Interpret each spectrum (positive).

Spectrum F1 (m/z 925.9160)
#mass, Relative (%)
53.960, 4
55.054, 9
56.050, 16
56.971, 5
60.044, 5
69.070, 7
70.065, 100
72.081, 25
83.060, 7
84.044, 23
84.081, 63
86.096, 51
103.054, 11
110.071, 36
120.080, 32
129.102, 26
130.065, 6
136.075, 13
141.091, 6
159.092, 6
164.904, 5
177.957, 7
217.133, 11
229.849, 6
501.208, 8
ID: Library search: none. No formula scored well. Low-mass fragments fit 159.092 C10H11N2+, 141.091 C8H13O2+, 130.065 C9H8N+, 110.071 C5H8N3+, 103.054 C8H7+, 86.096 C5H12N+, 84.081 C5H10N+, 84.044 C4H6NO+, 83.060 C4H7N2+, 72.081 C4H10N+, 70.065 C4H8N+, 69.070 C5H9+, 60.044 C2H6NO+, 56.050 C3H6N+, 55.054 C4H7+. Commonly read as 110.071 (histidine immonium), 86.096 (leucine or isoleucine immonium), 84.081 (lysine or pipecolate immonium), though other structures fit. It comes off at 7.1 min.

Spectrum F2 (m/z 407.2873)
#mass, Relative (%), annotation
113.000, 49, 
142.011, 5, C3H5NNaO4+
142.814, 5, 
151.048, 12, C5H8N2NaO2+
152.031, 6, C5H7NNaO3+
169.026, 57, 
169.057, 9, C5H10N2NaO3+
407.287, 100, C21H40N2NaO4+ precursor
ID: Ion formula probably C21H40N2NaO4+. Confidence 0.77. It comes off at 7.9 min.

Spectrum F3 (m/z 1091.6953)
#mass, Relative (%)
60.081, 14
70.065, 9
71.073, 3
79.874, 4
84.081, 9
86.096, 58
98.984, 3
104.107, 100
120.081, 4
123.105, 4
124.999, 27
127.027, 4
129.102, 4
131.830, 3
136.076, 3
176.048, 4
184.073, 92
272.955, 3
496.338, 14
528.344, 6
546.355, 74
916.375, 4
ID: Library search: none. No formula scored well. Low-mass fragments fit 104.107 C5H14NO+, 86.096 C5H12N+, 84.081 C5H10N+, 70.065 C4H8N+, 60.081 C3H10N+. Commonly read as 104.107 (choline), though other structures fit. It comes off at 7.6 min.

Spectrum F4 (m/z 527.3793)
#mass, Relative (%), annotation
55.054, 8, C4H7+
56.050, 7, C3H6N+
57.070, 44, C4H9+
60.044, 12, C2H6NO+
67.054, 12, C5H7+
69.070, 9, C5H9+
71.085, 30, C5H11+
81.070, 14, C6H9+
83.060, 17, C4H7N2+
83.085, 7, C6H11+
84.044, 100, C4H6NO+
85.101, 15, C6H13+
86.096, 32, C5H12N+
88.039, 80, C3H6NO2+
95.085, 21, C7H11+
97.101, 7, C7H13+
98.984, 34, 
101.071, 88, C4H9N2O+
106.050, 28, C3H8NO3+
109.101, 10, C8H13+
129.065, 10, C5H9N2O2+
132.102, 18, C6H14NO2+
155.010, 26, 
197.128, 14, C10H17N2O2+
211.205, 11, C14H27O+
240.232, 11, C15H30NO+
242.149, 26, C11H20N3O3+
243.134, 23, C11H19N2O4+
260.160, 11, C11H22N3O4+
268.227, 54, C16H30NO2+
285.253, 11, C16H33N2O2+
341.304, 59, C21H41O3+
342.308, 51, 
396.285, 12, C21H38N3O4+
421.270, 11, 
422.274, 8, 
ID: Ion C27H51N4O6+, likely [M+H]+ of C27H50N4O6; structure open. Class: Carboxylic acids and derivatives. This scan alone may not settle the call. Confidence 0.92. It comes off at 7.5 min.

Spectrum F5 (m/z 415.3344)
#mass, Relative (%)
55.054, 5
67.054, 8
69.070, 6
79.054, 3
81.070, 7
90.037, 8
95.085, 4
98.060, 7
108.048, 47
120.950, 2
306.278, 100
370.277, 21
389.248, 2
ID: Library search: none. Candidate ion formulas, none certain: C23H47N2O2S+, score 0.21. Neutral losses: C2H7N to 370.277. Low-mass fragments fit 98.060 C5H8NO+, 81.070 C6H9+, 69.070 C5H9+, 67.054 C5H7+. It comes off at 7.9 min.

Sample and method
Source: Mus musculus
Acquired on: Q Exactive
Preparation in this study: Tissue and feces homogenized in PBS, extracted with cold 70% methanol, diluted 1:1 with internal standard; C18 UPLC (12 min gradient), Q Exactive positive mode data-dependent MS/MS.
This injection: material: liver; extract: 70% methanol; genotype: wild type
Title: BAAT knockout mouse metabolome
MassIVE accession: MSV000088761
